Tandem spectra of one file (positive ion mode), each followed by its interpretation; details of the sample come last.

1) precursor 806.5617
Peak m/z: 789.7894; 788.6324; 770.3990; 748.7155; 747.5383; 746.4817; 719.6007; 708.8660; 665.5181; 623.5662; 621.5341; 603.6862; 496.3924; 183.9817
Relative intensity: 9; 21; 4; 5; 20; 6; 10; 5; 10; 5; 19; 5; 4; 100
Best ion formula, uncertain: C46H81NO8P+. Some main peaks are unassigned, so the spectrum may be mixed. tR 28.6 min.

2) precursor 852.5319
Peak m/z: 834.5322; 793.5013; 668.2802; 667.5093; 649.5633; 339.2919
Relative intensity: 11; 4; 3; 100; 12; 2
ann: -; -; -; C39H71O8+; -; -
Best ion formula, uncertain: C46H79NO11P+. This scan alone may not settle the call. tR 28.6 min.

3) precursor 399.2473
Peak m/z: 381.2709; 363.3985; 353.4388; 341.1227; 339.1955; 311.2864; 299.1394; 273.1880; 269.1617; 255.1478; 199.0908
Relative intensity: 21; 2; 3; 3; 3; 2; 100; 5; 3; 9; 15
Best ion formula, uncertain: C18H40O7P+. This scan alone may not settle the call. Some main peaks are unassigned, so the spectrum may be mixed. tR 28.8 min.

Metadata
Source: Mus musculus
Study design: Lipidomics of mouse lungs during normal postnatal development, comparing post-natal day 7, day 14 and adult animals. Lipid fractions from a modified Folch extraction were analysed by LC-MS/MS.
Sample metadata: strain: C57BL/6J; method: LC-MS/MS lipidomics, HSS T3 column, Velos Orbitrap, positive mode; material: lung
Study: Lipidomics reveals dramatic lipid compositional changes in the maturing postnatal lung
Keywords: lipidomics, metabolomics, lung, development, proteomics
